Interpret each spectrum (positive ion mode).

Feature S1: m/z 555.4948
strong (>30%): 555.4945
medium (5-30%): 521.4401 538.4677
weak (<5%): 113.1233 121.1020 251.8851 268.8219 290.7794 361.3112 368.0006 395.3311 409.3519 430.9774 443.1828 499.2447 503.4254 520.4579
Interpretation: Best ion formula, uncertain: C36H63N2O2+. A better scan would help confirm this. Estimated probability 0.64. It comes off at 1473 s.
Annotated peaks: 555.4945 = C36H63N2O2+ (precursor); 538.4677 = C36H60NO2+ (NH3 lost); 520.4579 = C36H58NO+ (H2O + NH3 lost); 409.3519 = C29H45O+
Candidates for C36H62N2O2 [M+H]+, with the chance of each: N-[2-(5-hydroxy-1H-indol-3-yl)ethyl]hexacosanamide, CCCCCCCCCCCCCCCCCCCCCCCCCC(=O)NCCc1c[nH]c2ccc(O)cc12, p=23%; other, p=77%

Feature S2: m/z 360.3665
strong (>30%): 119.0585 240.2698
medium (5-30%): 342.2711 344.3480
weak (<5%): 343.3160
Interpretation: Best ion formula, uncertain: C25H46N+. Estimated probability 0.86. It comes off at 1477 s.
Annotated peaks: 344.3480 = C25H44+•; 240.2698 = C16H34N+

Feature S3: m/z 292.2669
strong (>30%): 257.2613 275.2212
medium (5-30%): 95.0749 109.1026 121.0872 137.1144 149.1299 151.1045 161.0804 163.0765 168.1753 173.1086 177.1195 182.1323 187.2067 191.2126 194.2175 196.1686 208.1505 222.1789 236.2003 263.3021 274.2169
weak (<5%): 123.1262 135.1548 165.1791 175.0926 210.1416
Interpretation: Composition C19H34NO+; not identified further. A better scan would help confirm this. Much of the strong signal is not assigned to this ion. It comes off at 1505 s.

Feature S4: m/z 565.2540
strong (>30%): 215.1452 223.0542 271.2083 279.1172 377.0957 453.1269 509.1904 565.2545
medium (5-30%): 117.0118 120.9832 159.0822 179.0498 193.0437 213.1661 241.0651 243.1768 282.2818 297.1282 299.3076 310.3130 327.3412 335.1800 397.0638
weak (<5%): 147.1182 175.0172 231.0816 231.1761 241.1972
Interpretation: Best ion formula, uncertain: C29H43O7P2+. Estimated probability 0.58. It comes off at 1445 s.
Annotated peaks: 565.2545 = C29H43O7P2+ (precursor); 509.1904 = C25H35O7P2+ (C4H8 lost); 453.1269 = C21H27O7P2+; 397.0638 = C17H19O7P2+; 377.0957 = C15H23O7P2+; 297.1282 = C15H22O4P+; 279.1172 = C15H20O3P+; 271.2083 = C19H27O+; 243.1768 = C17H23O+; 241.1972 = C18H25+; 241.0651 = C11H14O4P+; 223.0542 = C11H12O3P+; 215.1452 = C15H19O+; 213.1661 = C16H21+; 175.0172 = C6H8O4P+; 159.0822 = C11H11O+; 147.1182 = C11H15+

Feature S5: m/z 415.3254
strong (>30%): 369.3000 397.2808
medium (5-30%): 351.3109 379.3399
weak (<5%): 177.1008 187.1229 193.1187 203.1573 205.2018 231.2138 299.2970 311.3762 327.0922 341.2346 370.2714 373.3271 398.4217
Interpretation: Composition C27H43O3+; not identified further. A better scan would help confirm this. Much of the strong signal is not assigned to this ion. It comes off at 1494 s.

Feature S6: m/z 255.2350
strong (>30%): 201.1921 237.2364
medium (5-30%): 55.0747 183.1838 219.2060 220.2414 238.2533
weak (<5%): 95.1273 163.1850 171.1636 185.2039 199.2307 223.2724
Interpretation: Composition C16H31O2+; not identified further. A better scan would help confirm this. Much of the strong signal is not assigned to this ion. It comes off at 1531 s.

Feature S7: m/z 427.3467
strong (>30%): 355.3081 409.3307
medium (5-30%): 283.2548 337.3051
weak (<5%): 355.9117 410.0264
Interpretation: Best ion formula, uncertain: C25H47O5+. A better scan would help confirm this. Much of the strong signal is not assigned to this ion. It comes off at 1456 s.

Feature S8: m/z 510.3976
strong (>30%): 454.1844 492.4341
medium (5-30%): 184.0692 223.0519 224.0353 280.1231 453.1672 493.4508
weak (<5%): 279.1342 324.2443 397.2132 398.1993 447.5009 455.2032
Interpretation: Composition C26H57NO6P+; not identified further. A better scan would help confirm this. It comes off at 1492 s.

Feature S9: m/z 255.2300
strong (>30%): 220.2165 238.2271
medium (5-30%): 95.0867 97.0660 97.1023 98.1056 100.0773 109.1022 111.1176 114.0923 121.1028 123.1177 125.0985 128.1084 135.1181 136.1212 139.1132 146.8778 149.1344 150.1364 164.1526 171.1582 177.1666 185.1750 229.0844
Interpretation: No annotation. It comes off at 1469 s.

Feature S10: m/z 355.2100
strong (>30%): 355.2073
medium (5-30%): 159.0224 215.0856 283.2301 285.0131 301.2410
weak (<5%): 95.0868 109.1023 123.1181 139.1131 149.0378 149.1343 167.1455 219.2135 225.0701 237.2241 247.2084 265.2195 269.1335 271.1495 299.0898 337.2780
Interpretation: Fragments with one fitting formula: 123.1181 C9H15+, 109.1023 C8H13+, 95.0868 C7H11+. It comes off at 1475 s.

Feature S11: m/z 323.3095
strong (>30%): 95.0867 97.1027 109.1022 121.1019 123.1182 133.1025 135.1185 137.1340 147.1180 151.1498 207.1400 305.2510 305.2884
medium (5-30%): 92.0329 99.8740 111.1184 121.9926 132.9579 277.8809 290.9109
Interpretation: Best ion formula, uncertain: C20H39N2O+. A better scan would help confirm this. Estimated probability 0.63. It comes off at 1471 s.
Annotated peaks: 151.1498 = C11H19+; 147.1180 = C11H15+; 137.1340 = C10H17+; 135.1185 = C10H15+; 133.1025 = C10H13+; 123.1182 = C9H15+; 121.1019 = C9H13+; 111.1184 = C8H15+; 109.1022 = C8H13+; 97.1027 = C7H13+; 95.0867 = C7H11+

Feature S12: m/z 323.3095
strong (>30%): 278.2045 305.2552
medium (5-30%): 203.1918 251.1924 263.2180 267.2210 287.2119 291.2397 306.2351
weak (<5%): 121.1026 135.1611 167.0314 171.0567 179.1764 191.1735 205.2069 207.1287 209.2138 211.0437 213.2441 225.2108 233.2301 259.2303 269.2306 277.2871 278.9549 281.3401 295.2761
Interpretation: Best ion formula, uncertain: C20H39N2O+. A better scan would help confirm this. Much of the strong signal is not assigned to this ion. It comes off at 1472 s.

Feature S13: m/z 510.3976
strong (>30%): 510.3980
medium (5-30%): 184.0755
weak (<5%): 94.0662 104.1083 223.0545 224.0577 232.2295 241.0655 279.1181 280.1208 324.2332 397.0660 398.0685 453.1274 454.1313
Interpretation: Ion C26H57NO6P+, likely [M+H]+ of C26H56NO6P; structure open. It comes off at 1491 s.

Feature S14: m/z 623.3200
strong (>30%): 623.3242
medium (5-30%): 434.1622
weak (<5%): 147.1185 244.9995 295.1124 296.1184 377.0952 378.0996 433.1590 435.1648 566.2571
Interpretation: Best ion formula, uncertain: C33H51O7P2+. What was isolated is the M+2 isotope of that ion. It comes off at 1505 s.

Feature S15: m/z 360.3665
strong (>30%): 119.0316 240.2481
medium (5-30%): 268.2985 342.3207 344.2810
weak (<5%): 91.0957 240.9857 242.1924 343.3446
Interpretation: Best ion formula, uncertain: C25H46N+. A better scan would help confirm this. Much of the strong signal is not assigned to this ion. It comes off at 1476 s.

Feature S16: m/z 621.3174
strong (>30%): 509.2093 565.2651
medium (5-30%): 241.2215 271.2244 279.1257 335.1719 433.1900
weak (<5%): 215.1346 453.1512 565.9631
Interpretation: Composition C33H51O7P2+; not identified further. A better scan would help confirm this. It comes off at 1503 s.

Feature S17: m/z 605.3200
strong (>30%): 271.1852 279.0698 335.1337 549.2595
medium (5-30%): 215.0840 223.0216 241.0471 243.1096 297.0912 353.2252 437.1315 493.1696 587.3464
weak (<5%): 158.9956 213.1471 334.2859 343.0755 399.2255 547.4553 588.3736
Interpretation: Composition C33H51O6P2+; not identified further. A better scan would help confirm this. It comes off at 1512 s.

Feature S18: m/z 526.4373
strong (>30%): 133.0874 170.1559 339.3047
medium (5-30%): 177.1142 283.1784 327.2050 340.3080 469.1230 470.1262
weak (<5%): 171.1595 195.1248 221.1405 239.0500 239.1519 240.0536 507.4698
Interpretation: Best ion formula, uncertain: C27H60NO8+. The call may need more than this one scan. Estimated probability 0.59. It comes off at 1506 s.
Annotated peaks: 327.2050 = C14H31O8+; 283.1784 = C12H27O7+; 239.1519 = C10H23O6+; 170.1559 = C10H20NO+

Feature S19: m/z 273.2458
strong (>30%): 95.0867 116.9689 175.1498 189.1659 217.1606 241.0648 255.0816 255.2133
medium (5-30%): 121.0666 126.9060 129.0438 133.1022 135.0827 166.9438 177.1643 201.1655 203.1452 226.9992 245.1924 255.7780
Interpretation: Unassigned. It comes off at 1496 s.

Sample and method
Source: Mus musculus
Instrument: LTQ Orbitrap Velos
Preparation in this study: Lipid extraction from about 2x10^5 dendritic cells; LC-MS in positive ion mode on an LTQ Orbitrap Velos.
Sample: material: dendritic cells; time: 4 h; method: lipidomics, positive mode, LTQ Orbitrap Velos; treatment: mock inoculum
Title: Mouse dendritic cell lipidome response to wild-type West Nile virus (WNV-NY)
Tags: omics, proteomics, West Nile virus
